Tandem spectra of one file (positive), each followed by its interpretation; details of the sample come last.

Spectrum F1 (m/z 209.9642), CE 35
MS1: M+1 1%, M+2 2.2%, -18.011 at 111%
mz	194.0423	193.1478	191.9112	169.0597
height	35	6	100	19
Reads as inorganic or metal-containing ion. A better scan would help confirm this. Estimated probability 0.78. Observed at 537 s.

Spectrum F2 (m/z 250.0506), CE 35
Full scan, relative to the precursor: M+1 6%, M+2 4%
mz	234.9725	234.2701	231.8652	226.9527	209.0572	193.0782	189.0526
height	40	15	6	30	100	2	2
Reads as inorganic or metal-containing ion. A better scan would help confirm this. Estimated probability 0.78. Observed at 538 s.

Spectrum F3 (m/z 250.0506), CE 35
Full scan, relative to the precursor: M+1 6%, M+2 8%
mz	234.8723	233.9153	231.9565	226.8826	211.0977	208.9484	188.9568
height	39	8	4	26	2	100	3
Reads as inorganic or metal-containing ion. Estimated probability 0.65. Observed at 541 s.

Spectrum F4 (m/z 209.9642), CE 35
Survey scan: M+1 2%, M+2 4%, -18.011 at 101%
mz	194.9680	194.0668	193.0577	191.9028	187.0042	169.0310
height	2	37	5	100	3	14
Reads as inorganic or metal-containing ion. A better scan would help confirm this. Estimated probability 0.78. Observed at 543 s.

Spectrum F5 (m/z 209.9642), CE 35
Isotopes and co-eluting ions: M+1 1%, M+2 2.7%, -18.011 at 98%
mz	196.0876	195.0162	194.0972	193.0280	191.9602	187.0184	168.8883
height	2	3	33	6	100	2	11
Reads as inorganic or metal-containing ion. A better scan would help confirm this. Estimated probability 0.78. Observed at 545 s.

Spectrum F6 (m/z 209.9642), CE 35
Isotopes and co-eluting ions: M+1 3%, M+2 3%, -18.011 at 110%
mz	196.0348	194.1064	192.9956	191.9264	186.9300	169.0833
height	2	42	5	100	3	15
Reads as inorganic or metal-containing ion. A better scan would help confirm this. Estimated probability 0.78. Observed at 548 s.

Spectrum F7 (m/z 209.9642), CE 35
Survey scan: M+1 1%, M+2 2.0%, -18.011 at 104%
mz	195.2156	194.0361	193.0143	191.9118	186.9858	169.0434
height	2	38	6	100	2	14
Reads as inorganic or metal-containing ion. A better scan would help confirm this. Estimated probability 0.78. Observed at 551 s.

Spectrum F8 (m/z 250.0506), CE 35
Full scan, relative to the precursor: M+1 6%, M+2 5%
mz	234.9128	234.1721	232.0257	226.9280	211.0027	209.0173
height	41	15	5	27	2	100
Reads as inorganic or metal-containing ion. A better scan would help confirm this. Estimated probability 0.78. Observed at 551 s.

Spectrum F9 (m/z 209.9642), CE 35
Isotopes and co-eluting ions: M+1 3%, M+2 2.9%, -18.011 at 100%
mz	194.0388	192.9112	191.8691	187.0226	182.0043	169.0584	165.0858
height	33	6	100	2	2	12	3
Reads as inorganic or metal-containing ion. A better scan would help confirm this. Estimated probability 0.78. Observed at 553 s.

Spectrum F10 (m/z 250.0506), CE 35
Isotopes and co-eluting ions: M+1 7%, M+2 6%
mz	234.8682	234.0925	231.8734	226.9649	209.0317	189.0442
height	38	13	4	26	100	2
Reads as inorganic or metal-containing ion. A better scan would help confirm this. Estimated probability 0.78. Observed at 553 s.

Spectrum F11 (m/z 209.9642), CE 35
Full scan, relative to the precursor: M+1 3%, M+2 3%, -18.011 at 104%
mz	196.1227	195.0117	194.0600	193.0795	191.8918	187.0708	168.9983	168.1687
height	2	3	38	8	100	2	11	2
Reads as inorganic or metal-containing ion. A better scan would help confirm this. Estimated probability 0.78. Observed at 555 s.

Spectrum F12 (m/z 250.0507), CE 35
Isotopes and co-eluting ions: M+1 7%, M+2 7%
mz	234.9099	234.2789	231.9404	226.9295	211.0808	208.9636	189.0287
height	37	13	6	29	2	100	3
Reads as inorganic or metal-containing ion. Estimated probability 0.80. Observed at 556 s.

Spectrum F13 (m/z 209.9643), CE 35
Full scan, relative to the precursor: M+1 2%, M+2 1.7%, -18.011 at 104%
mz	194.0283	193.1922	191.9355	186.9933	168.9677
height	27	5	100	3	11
Reads as inorganic or metal-containing ion. A better scan would help confirm this. Estimated probability 0.78. Observed at 558 s.

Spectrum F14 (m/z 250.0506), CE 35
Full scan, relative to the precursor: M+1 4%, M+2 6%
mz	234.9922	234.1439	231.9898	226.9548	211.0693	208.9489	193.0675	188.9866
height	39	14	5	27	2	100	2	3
Reads as inorganic or metal-containing ion. A better scan would help confirm this. Estimated probability 0.78. Observed at 559 s.

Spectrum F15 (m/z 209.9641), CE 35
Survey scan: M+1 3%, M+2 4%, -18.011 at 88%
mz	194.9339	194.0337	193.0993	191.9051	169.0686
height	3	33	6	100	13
Reads as inorganic or metal-containing ion. A better scan would help confirm this. Estimated probability 0.78. Observed at 560 s.

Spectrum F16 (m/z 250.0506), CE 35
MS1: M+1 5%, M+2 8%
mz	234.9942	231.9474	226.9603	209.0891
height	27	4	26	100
Reads as inorganic or metal-containing ion. A better scan would help confirm this. Estimated probability 0.78. Observed at 561 s.

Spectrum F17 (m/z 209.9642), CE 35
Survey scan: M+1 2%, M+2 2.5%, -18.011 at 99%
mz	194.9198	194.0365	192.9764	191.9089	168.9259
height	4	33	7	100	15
Reads as inorganic or metal-containing ion. Estimated probability 0.80. Observed at 563 s.

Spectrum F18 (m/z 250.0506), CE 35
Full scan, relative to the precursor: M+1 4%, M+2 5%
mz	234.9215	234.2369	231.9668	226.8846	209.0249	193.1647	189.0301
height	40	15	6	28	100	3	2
Reads as inorganic or metal-containing ion. A better scan would help confirm this. Estimated probability 0.78. Observed at 564 s.

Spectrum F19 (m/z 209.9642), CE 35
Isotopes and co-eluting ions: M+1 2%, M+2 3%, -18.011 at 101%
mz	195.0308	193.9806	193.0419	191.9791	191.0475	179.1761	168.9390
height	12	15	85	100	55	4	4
Reads as inorganic or metal-containing ion. A better scan would help confirm this. Estimated probability 0.78. Observed at 565 s.

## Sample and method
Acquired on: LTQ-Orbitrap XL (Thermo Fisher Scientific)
This injection: a blank or control run
Title: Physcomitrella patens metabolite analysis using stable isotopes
